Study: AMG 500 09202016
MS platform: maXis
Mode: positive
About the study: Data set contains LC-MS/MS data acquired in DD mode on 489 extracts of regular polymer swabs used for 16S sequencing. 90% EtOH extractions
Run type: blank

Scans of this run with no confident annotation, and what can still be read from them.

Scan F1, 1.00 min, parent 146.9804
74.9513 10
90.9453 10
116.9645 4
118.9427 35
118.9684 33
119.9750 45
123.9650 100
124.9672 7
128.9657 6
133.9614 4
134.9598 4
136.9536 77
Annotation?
Likely inorganic or metal-containing ion.

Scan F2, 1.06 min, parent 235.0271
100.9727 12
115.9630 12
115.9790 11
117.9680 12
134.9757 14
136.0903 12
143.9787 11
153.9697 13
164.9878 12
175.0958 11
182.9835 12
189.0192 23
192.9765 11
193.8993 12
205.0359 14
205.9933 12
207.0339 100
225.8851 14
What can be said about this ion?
C11H8ClN2O2+; most likely C11H7ClN2O2 as [M+H]+. No structure assigned.

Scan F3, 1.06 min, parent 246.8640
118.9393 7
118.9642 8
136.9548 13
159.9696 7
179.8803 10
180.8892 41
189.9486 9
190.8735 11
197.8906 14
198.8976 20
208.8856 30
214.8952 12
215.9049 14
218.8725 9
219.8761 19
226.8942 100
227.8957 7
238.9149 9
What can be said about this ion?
Ion formula probably C4HBrKO5+. Much of the strong signal is not assigned to this ion.

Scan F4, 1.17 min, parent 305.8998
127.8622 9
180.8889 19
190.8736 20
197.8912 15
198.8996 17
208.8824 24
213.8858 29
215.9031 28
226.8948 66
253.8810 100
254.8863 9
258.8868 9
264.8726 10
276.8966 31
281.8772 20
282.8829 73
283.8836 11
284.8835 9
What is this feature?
Likely inorganic or metal-containing ion.

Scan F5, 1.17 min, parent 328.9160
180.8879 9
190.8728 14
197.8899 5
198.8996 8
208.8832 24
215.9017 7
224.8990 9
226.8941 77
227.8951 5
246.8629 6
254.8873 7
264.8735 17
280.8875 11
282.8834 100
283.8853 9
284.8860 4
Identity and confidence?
Likely inorganic or metal-containing ion.

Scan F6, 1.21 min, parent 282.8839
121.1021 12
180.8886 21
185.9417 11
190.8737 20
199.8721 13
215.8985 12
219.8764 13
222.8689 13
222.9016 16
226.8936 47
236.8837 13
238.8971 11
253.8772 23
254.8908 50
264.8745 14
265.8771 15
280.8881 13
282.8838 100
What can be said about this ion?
Main product ions: 254.8908 C3H5BrKO6+, 226.8936 C2H5BrKO5+, 180.8886 CH3BrKO3+. Ion formula probably C4H5BrKO7+.

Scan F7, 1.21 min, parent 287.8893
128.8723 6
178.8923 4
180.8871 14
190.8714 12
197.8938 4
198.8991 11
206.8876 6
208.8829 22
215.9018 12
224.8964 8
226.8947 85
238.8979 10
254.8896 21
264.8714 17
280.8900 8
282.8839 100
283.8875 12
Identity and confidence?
Likely inorganic or metal-containing ion.

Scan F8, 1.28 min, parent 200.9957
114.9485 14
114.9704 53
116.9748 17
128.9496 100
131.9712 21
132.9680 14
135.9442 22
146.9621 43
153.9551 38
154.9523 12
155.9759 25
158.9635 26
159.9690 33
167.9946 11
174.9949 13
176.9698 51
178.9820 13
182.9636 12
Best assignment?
Likely inorganic or metal-containing ion. A better scan would help confirm this.

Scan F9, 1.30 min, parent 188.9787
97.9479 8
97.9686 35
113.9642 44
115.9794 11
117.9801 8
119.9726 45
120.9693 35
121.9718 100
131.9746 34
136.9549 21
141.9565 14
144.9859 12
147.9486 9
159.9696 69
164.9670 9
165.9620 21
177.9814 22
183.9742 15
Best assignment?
Likely inorganic or metal-containing ion.

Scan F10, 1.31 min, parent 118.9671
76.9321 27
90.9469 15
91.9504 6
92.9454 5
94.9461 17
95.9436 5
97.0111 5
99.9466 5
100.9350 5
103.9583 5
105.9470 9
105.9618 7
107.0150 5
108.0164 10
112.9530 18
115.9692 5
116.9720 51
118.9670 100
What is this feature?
Likely inorganic or metal-containing ion. A better scan would help confirm this.

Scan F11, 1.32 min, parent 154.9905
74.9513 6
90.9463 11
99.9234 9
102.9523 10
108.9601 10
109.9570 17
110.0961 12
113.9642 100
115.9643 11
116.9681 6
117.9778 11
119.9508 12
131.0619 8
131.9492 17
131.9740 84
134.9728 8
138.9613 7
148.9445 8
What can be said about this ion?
Likely inorganic or metal-containing ion.

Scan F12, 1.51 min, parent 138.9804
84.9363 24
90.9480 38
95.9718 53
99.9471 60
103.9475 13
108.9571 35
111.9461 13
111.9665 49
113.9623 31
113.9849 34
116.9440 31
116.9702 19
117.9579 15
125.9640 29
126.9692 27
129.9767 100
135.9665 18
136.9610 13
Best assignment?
Likely inorganic or metal-containing ion. A better scan would help confirm this.

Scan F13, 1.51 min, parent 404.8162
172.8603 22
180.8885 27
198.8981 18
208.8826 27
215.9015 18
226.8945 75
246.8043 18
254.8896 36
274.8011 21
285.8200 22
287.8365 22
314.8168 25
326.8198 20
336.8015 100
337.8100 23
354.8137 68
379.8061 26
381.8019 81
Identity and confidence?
Likely inorganic or metal-containing ion.

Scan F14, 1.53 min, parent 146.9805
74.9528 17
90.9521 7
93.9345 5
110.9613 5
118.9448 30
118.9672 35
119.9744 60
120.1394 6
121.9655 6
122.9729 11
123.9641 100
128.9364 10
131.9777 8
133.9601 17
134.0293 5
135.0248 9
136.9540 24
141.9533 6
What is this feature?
Likely inorganic or metal-containing ion.

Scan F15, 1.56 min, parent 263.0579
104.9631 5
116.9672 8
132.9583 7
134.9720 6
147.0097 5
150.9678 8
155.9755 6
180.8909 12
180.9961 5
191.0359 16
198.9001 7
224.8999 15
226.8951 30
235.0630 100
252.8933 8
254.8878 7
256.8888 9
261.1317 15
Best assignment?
Precursor loses CO to 235.0630. Fragment formulas: 235.0630 C12H12ClN2O+, 191.0359 C10H8ClN2+. Ion formula probably C13H12ClN2O2+.

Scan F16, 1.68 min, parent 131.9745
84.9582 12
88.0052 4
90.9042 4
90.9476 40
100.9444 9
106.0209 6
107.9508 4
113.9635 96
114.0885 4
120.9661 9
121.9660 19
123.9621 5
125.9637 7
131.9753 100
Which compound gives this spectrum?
Likely inorganic or metal-containing ion.

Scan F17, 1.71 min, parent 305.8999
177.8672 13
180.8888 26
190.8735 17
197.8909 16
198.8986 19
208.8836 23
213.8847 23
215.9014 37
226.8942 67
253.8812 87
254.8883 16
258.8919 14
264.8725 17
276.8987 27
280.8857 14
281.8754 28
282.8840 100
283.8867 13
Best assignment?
Likely inorganic or metal-containing ion.

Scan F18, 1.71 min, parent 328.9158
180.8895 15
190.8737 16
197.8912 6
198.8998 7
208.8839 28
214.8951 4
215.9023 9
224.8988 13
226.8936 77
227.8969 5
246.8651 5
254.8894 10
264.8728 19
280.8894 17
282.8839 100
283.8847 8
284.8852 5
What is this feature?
Likely inorganic or metal-containing ion.

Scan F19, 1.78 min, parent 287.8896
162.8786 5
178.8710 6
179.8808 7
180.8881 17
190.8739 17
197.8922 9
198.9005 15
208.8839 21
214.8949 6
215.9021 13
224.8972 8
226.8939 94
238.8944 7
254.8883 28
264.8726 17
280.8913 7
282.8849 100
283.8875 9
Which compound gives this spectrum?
Likely inorganic or metal-containing ion.

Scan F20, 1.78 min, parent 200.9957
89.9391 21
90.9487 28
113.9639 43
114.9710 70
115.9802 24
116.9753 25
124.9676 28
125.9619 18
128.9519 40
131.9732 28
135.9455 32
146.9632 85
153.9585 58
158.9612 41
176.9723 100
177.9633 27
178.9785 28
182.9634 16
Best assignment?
Likely inorganic or metal-containing ion. A better scan would help confirm this.

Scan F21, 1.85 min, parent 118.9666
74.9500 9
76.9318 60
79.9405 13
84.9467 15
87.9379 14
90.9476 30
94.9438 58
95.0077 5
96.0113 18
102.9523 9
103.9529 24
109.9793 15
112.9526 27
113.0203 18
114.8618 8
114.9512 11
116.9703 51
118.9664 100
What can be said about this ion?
Likely inorganic or metal-containing ion. A better scan would help confirm this.

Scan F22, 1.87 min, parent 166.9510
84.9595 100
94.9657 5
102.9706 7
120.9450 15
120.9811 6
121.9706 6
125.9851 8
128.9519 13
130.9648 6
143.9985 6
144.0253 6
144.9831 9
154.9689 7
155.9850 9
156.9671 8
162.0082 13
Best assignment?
Likely inorganic or metal-containing ion.

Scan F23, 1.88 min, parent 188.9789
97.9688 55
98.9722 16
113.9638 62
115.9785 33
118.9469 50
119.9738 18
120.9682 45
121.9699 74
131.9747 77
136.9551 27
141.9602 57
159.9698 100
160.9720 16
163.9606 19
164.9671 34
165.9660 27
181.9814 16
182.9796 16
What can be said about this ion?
Likely inorganic or metal-containing ion.

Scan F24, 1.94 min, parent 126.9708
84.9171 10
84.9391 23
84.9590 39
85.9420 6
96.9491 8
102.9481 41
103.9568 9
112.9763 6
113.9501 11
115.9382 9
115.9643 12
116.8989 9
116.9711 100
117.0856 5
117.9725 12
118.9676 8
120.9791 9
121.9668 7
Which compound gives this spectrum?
Likely inorganic or metal-containing ion.

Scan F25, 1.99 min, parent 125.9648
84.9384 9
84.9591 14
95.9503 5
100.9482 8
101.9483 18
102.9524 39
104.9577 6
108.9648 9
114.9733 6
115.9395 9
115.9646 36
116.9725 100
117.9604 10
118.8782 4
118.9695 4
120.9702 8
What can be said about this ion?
Likely inorganic or metal-containing ion.
